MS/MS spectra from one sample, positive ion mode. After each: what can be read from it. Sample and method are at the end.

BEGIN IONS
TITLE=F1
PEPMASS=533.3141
145.1019 174 C11H13+
159.1176 223 C12H15+
185.1351 150 C11H21S+
211.1495 279
225.1650 242
251.1802 186
252.1880 196
253.1963 285
363.3027 617
364.3104 159
381.3134 999
382.3170 307
399.3244 333
400.3254 201
461.2715 848 C27H41O4S+
462.2710 338
479.2814 525 C27H43O5S+
480.2825 152
END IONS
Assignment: The ion is C27H49O8S+. RT 4.7 min.

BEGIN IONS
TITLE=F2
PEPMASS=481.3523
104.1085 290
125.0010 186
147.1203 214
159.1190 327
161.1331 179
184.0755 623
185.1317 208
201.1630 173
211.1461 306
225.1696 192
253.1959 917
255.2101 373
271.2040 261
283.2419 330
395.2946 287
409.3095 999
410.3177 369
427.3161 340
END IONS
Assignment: By mass alone: 161.1331 C12H17+. RT 6.1 min.

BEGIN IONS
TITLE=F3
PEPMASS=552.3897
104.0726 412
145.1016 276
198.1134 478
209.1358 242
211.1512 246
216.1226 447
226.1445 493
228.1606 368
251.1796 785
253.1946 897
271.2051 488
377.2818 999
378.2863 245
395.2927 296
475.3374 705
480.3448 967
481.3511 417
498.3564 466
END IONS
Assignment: Losses from the precursor: 3 H2O to 498.3564. By mass alone: 145.1016 C11H13+. RT 4.7 min.

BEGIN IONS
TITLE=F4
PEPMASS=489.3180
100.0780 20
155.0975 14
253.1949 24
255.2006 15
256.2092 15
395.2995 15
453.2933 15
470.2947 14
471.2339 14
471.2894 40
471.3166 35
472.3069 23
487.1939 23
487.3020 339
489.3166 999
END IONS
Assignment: The ion is C27H46NaO6+. This scan alone may not settle the call. RT 5.1 min.

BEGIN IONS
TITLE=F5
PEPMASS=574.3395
126.0230 448 C2H8NO3S+
145.1015 155 C11H13+
220.0644 321 C8H14NO4S+
236.0603 162 C8H14NO5S+
238.0752 537 C8H16NO5S+
248.0955 270 C10H18NO4S+
250.1101 215 C10H20NO4S+
251.1806 186
253.1947 737 C19H25+
254.1995 156
255.2106 265 C19H27+
271.2049 471 C19H27O+
377.2825 549 C27H37O+
378.2869 188
395.2943 335
502.2977 999 C29H44NO4S+
503.3000 338
520.3085 450 C29H46NO5S+
END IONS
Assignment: [M+H]+ of C29H51NO8S; probably CC(CCC(O)C(C)C(=O)NCCS(=O)(=O)O)C1CCC2C3C(O)CC4CC(O)CCC4(C)C3CC(O)C12C or a near isomer. Class: Steroids and steroid derivatives. RT 3.8 min.

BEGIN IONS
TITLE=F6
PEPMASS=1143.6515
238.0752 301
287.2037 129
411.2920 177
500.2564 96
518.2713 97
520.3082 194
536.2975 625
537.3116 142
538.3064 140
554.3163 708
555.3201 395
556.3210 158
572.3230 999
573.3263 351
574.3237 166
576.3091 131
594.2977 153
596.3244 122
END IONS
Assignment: Tentative composition C58H99N2O16S2+. This ion alone may not settle the call. Some main peaks are unassigned, so the spectrum may be mixed. RT 4.1 min.

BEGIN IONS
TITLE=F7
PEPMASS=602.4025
470.3226 85 C27H45NNaO4+
471.3069 999 C27H44NaO5+
472.3111 309
473.3161 48
489.3037 58
584.3948 343 C33H55NNaO6+
585.4003 91
599.4312 46
600.4191 44
602.4011 659 C33H57NNaO7+ (precursor)
END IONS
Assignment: Tentative composition C33H57NNaO7+. This scan alone may not settle the call. RT 5.1 min.

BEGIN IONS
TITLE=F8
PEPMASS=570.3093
126.0219 397 C2H8NO3S+
141.0930 262
143.0862 212 C11H11+
154.0881 175
169.1027 271 C10H17S+
183.1192 131 C11H19S+
208.0642 383 C7H14NO4S+
209.1333 220 C16H17+
218.0488 173 C8H12NO4S+
236.0596 999 C8H14NO5S+
251.1804 948
252.1821 235
266.1052 257 C10H20NO5S+
269.1909 954
270.1940 166
287.2005 836 C19H27O2+
288.2038 196
391.2627 174
END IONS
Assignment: Tentative composition C29H48NO8S+. This scan alone may not settle the call. RT 4.0 min.

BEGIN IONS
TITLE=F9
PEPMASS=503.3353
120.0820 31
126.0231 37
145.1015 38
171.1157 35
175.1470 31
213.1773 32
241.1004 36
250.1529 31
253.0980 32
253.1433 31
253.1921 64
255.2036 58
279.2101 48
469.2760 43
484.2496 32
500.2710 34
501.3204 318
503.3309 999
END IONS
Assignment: Tentative composition C30H47O6+. This scan alone may not settle the call. RT 5.2 min.

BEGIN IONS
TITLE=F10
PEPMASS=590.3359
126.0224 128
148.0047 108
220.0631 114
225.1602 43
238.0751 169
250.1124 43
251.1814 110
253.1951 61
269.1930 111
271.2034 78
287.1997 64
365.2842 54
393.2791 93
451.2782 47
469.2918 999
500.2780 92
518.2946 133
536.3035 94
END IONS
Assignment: The ion is C29H52NO9S+. This scan alone may not settle the call. Some main peaks are unassigned, so the spectrum may be mixed. RT 4.1 min.

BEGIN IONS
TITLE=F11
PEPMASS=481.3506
113.0600 274 C6H9O2+
159.1192 257
171.1161 277 C13H15+
173.1351 355
185.1308 262 C14H17+
199.1492 337 C15H19+
211.1493 508 C16H19+
213.1622 253 C16H21+
225.1622 403 C17H21+
253.1915 999
254.1972 302
255.2088 400 C19H27+
271.2049 472
281.2260 599
395.2908 410 C27H39O2+
409.3103 908 C28H41O2+
410.3207 335
427.3149 278
END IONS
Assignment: The ion is C28H49O6+. RT 5.1 min.

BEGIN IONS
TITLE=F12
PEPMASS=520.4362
108.0940 121
161.1389 119
170.1545 161 C10H20NO+
173.1336 123 C13H17+
184.0703 141
199.1508 120
212.2036 999
213.1647 362 C16H21+
213.2020 228
214.1669 144
227.1799 135 C17H23+
253.1944 300 C19H25+
255.1775 120
255.2125 536 C19H27+
379.3055 131
466.4040 468 C32H52NO+
467.4149 214
502.4246 135 C32H56NO3+
END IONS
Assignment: Tentative composition C32H58NO4+. RT 6.1 min.

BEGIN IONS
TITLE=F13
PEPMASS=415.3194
133.1016 128 C10H13+
145.1017 157 C11H13+
147.1183 207
159.1188 241
161.1336 153 C12H17+
173.1345 149
187.1480 158 C14H19+
199.1472 135 C15H19+
201.1650 159 C15H21+
213.1649 376 C16H21+
239.1792 113 C18H23+
241.1954 190 C18H25+
253.1955 197 C19H25+
254.2023 619
255.2101 999 C19H27+
256.2134 186
397.3094 539 C27H41O2+
398.3105 150
END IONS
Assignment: Tentatively CC(CCCC(C)C1C(O)CC2C3C(O)CC4CC(O)CCC4(C)C3CCC21C)C(=O)O or a related isomer (C27H46O5, [M+H-2H2O]+). RT 5.4 min.
Chance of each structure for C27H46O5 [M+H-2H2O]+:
CC(CCCC(C)C1C(O)CC2C3C(O)CC4CC(O)CCC4(C)C3CCC21C)C(=O)O (0.40)
trihydroxycholestanoic acid, CC(CCCC(C)C1CCC2C3C(O)CC4CC(O)CCC4(C)C3CC(O)C12C)C(=O)O (0.11)
CC(CCCC(C)C1CC(O)C2C3C(O)CC4CC(O)CCC4(C)C3CCC12C)C(=O)O (0.05)
1beta,3alpha,7alpha-trihydroxy-5beta-cholestan-26-oic acid, CC(CCCC(C)C1CCC2C3C(O)CC4CC(O)CC(O)C4(C)C3CCC12C)C(=O)O (0.03)
other (0.41)

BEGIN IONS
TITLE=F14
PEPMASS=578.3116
148.0050 999
253.1928 87
254.1995 68
255.2112 65
270.0782 205
272.0896 49
288.0857 98
399.2670 77
435.2905 53
453.3002 55
524.2809 337
525.2821 147
526.2869 93
542.2933 242
543.2896 78
560.3022 92 C29H47NNaO6S+
561.3031 64
578.3062 73 C29H49NNaO7S+ (precursor)
END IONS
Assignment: The ion is C29H49NNaO7S+. This scan alone may not settle the call. RT 4.7 min.

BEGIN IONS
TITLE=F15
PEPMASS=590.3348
126.0213 340 C2H8NO3S+
208.0662 566
236.0579 598 C8H14NO5S+
251.1802 557
253.1971 940
254.1952 272 C15H28NS+
255.2119 518
271.2072 788
375.2688 423
393.2764 443 C27H37O2+
469.2925 368
500.2832 504
501.2910 267
502.2940 333
518.2980 999
519.2956 493 C26H47O8S+
520.3082 269
536.3087 388
END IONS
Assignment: C29H52NO9S+; most likely C29H51NO9S as [M+H]+. No structure assigned. RT 4.1 min.

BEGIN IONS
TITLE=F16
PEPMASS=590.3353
126.0223 999 C2H8NO3S+
148.0048 218 C4H6NO3S+
208.0674 160
209.1397 153 C9H21O5+
236.0600 987 C8H14NO5S+
251.1787 388 C19H23+
253.1957 565
255.2112 378
264.0855 169
269.1892 313 C19H25O+
271.2038 331 C19H27O+
393.2762 509 C27H37O2+
394.2810 174
449.2660 372
467.2748 501
518.2948 873 C29H44NO5S+
519.2934 312 C26H47O8S+
536.2998 269
END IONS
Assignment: Tentative composition C29H52NO9S+. Class: Steroids and steroid derivatives. RT 4.0 min.

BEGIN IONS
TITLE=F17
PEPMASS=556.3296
126.0225 264 C2H8NO3S+
145.1006 202 C11H13+
187.1484 222 C14H19+
199.1512 194 C12H23S+
208.0638 185 C7H14NO4S+
211.1486 297 C16H19+
213.1656 263 C13H25S+
227.1830 254 C14H27S+
236.0593 404 C8H14NO5S+
246.0779 212
248.0927 188
253.1947 712 C19H25+
254.2015 194
255.2108 999 C19H27+
271.2069 206
377.2763 223
395.2956 725
520.2994 274
END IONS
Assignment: Tentative composition C29H50NO7S+. RT 4.5 min.
Chance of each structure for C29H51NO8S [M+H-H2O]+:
CC(CCC(O)C(C)C1C(O)CC2C3C(O)CC4CC(O)CCC4(C)C3CCC21C)C(=O)NCCS(=O)(=O)O (in silico) (0.10)
CC(CCC(O)C(C)C(=O)NCCS(=O)(=O)O)C1CCC2C3C(O)CC4CC(O)CCC4(C)C3CC(O)C12C (0.05)
other (0.85)

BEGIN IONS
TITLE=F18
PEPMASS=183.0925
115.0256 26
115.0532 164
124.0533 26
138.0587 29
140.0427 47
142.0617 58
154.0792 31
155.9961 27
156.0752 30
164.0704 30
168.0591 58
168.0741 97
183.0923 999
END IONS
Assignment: The ion is C12H11N2+. This scan alone may not settle the call. RT 2.9 min.

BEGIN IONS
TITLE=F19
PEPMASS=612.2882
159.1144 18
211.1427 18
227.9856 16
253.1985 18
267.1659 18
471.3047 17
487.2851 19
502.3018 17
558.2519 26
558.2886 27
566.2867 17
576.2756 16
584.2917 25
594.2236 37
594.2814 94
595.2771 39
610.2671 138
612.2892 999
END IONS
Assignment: Losses from the precursor: H2O to 594.2814, CO to 584.2917, CH2O2 to 566.2867. RT 4.5 min.

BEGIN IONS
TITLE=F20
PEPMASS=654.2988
145.1028 66 C8H17S+
225.1605 62
250.1134 72
251.1792 94 C19H23+
253.1960 92
377.2840 267
378.2866 83
395.2919 124 C27H39O2+
502.2992 308
503.3025 73
520.3079 134
521.3184 74
594.2863 100
612.2899 999 C27H50NO10S2+
613.2939 300
614.2773 118
630.3016 308
631.3005 82
END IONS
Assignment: C29H52NO11S2+; most likely C29H51NO11S2 as [M+H]+. No structure assigned. RT 3.9 min.

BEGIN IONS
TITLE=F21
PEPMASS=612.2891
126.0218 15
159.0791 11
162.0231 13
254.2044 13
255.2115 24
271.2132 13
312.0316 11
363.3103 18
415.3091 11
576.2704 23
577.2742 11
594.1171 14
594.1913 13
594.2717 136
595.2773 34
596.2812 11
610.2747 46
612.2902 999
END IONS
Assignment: Tentative composition C29H51KNO8S+. This ion alone may not settle the call. RT 4.4 min.

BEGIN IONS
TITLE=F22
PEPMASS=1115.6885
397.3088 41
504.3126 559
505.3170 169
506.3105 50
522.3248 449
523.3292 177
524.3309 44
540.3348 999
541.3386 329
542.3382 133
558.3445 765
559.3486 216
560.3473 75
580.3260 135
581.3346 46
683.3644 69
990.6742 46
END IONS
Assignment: Tentative composition C58H103N2O14S2+. Some main peaks are unassigned, so the spectrum may be mixed. RT 4.7 min.

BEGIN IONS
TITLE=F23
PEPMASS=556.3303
95.0844 188 C7H11+
126.0235 549
145.1062 230
161.1360 204 C9H21S+
199.1528 205 C12H23S+
201.1605 187
227.1793 176 C17H23+
236.0593 388 C8H14NO5S+
250.1066 200 C13H16NO4+
253.1958 588
255.2106 646 C19H27+
269.1904 253
377.2813 326 C27H37O+
395.2931 999 C27H39O2+
396.2926 271
502.2957 328 C29H44NO4S+
520.3074 593 C29H46NO5S+
521.3210 181
END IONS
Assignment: C29H50NO7S+; most likely C29H49NO7S as [M+H]+. No structure assigned. RT 4.5 min.

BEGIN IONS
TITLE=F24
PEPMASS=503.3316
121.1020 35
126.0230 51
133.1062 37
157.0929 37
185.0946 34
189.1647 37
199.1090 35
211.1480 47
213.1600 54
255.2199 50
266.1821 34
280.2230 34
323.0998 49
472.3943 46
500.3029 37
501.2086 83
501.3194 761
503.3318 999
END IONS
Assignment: Tentative composition C30H47O6+. This scan alone may not settle the call. RT 5.2 min.

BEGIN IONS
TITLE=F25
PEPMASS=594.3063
148.0034 581
253.1963 954
254.1971 265
258.0389 132
270.0775 339
271.2020 173 C17H28NaO+
288.0852 999
394.2804 105
415.2590 164
451.2654 109
469.2939 310
540.2766 542
541.2769 120
542.2719 115 C25H45NNaO8S+
554.2535 109
558.2872 255
576.2976 258 C29H47NNaO7S+
594.3102 196 C29H49NNaO8S+ (precursor)
END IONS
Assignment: C29H49NNaO8S+; most likely C29H49NO8S as [M+Na]+. No structure assigned. RT 3.8 min.
Chance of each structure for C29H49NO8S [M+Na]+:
CC(CCC(=O)C(C)C1C(O)CC2C3C(O)CC4CC(O)CCC4(C)C3CCC21C)C(=O)NCCS(=O)(=O)O (in silico) (0.08)
CC(CCC(=O)C(C)C1CCC2C3C(O)CC4CC(O)CCC4(C)C3CC(O)C12C)C(=O)NCCS(=O)(=O)O (in silico) (0.07)
other (0.85)

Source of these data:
Source given for the study: animalia
Acquired on: maXis
Preparation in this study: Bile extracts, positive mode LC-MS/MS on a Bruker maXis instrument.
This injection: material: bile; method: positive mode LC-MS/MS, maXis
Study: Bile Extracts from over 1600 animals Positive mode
